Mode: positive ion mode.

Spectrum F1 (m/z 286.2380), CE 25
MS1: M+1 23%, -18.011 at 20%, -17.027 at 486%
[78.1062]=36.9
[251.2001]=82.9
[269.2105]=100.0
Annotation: Composition C16H32NO3+; not identified further. This scan alone may not settle the call. tR 215 s.

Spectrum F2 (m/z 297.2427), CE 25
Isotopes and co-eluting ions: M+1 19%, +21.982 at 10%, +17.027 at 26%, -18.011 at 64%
[81.0704]=13.8 [C6H9+]
[83.0495]=10.2 [C5H7O+]
[85.1017]=11.6 [C6H13+]
[90.9772]=14.4
[93.0626]=9.9
[93.0704]=11.8 [C7H9+]
[95.0862]=31.2 [C7H11+]
[109.1020]=12.9 [C8H13+]
[113.0962]=12.0 [C7H13O+]
[137.1331]=12.4 [C10H17+]
[169.1591]=12.9 [C11H21O+]
[183.1758]=13.6 [C12H23O+]
[243.2113]=20.1 [C18H27+]
[251.2383]=12.5 [C17H31O+]
[261.2206]=21.2
[279.2320]=100.0
[297.2442]=18.2 [precursor]
Annotation: Composition C18H33O3+; not identified further. (p = 1.00). tR 216 s.

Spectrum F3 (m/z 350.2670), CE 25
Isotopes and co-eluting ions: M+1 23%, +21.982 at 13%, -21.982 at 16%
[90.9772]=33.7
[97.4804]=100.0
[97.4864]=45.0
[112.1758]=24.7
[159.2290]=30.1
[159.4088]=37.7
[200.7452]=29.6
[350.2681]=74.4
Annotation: Tentative composition C19H37NNaO3+. This ion alone may not settle the call. Some main peaks are unassigned, so the spectrum may be mixed. tR 218 s.

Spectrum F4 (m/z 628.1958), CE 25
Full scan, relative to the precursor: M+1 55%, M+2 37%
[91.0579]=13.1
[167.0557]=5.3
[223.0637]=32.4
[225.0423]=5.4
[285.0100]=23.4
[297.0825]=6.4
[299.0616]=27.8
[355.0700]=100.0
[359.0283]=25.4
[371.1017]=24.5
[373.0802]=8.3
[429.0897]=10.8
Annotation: Likely siloxane background ion. (p = 0.95). tR 222 s.

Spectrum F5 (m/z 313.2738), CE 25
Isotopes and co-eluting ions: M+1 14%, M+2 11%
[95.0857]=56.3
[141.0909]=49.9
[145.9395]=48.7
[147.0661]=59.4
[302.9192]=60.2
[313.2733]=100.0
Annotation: Tentative composition C19H37O3+. tR 223 s.

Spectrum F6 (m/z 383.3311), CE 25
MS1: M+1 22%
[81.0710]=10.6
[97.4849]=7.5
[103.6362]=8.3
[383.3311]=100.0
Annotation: Tentative composition C27H43O+. This scan alone may not settle the call. tR 225 s.

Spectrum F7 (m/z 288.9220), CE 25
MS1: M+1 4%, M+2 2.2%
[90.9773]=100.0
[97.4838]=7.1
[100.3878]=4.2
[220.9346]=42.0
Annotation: Likely inorganic or metal-containing ion. This scan alone may not settle the call. (p = 0.78). tR 227 s.

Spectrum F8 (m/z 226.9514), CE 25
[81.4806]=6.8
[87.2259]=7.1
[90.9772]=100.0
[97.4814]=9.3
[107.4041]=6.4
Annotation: Likely salt cluster ion: C3HO4F3Na3+. This scan alone may not settle the call. (p = 0.95). tR 228 s.

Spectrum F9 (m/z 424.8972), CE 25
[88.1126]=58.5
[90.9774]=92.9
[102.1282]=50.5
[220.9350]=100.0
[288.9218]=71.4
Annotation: Likely inorganic or metal-containing ion. (p = 0.80) The spectrum may be mixed. tR 228 s.

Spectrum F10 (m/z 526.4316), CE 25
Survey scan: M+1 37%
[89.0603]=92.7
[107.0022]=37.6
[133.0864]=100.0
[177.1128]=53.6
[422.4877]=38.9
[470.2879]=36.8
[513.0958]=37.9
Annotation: Tentative composition C27H60NO8+. (p = 0.55). tR 230 s.
Candidates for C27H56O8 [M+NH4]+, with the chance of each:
CCCCCCCCCCCCCOCCOCCOCCOCCOCCOCCOCCO: 0.11
not listed: 0.89

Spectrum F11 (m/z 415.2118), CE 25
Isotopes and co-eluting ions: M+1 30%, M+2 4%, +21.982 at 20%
[119.0859]=100.0 [C9H11+]
Annotation: Tentative composition C24H31O6+. (p = 0.62). tR 231 s.
Candidates, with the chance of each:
Schizandrin, COc1cc2c(c(OC)c1OC)-c1c(cc(OC)c(OC)c1OC)CC(C)(O)C(C)C2 as [M+H-H2O]+: 0.30
Dimethyldibenzylidene sorbitol, Cc1ccc(C2OC3COC(c4ccc(C)c(C)c4)OC3C(C(O)CO)O2)cc1C as [M+H]+: 0.05
not listed: 0.65

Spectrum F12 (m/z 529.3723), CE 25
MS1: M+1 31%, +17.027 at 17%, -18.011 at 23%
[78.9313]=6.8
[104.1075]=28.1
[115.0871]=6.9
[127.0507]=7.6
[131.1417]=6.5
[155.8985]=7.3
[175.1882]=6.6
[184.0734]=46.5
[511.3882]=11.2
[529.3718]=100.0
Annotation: Fragments with one fitting formula: 127.0507 C5H7N2O2+, 115.0871 C5H11N2O+, 104.1075 C5H14NO+. tR 232 s.

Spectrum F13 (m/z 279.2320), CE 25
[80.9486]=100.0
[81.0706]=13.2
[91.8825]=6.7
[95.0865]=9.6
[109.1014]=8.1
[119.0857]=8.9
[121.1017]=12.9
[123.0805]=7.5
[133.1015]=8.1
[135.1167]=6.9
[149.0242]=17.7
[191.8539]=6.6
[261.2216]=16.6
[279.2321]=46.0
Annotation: Composition C18H31O2+; not identified further. The spectrum may be mixed. tR 233 s.

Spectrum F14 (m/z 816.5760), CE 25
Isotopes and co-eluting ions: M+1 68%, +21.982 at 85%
[86.0971]=5.5 [C5H12N+]
[184.0735]=100.0 [C5H15NO4P+]
Annotation: Tentative composition C44H83NO10P+. Likely class: Glycerophospholipids. (p = 0.81). tR 234 s.

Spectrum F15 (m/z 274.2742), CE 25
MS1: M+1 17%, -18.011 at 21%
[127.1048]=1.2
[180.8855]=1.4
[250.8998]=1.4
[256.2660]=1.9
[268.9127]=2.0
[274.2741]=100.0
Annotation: Tentative composition C16H36NO2+. tR 234 s.

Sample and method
Mass spectrometer: Thermo Q Exactive Orbitrap
Method: positive ion mode
Run type: pooled QC
Sample metadata: sample source: Renal cancer cells (RCC4) Factor Value[Ion; chromatography: Reversed phase; ACQUITY UPLC CSH C18 (150 x 2.1mm,1.7um); material: Renal cancer cells (RCC4)
Data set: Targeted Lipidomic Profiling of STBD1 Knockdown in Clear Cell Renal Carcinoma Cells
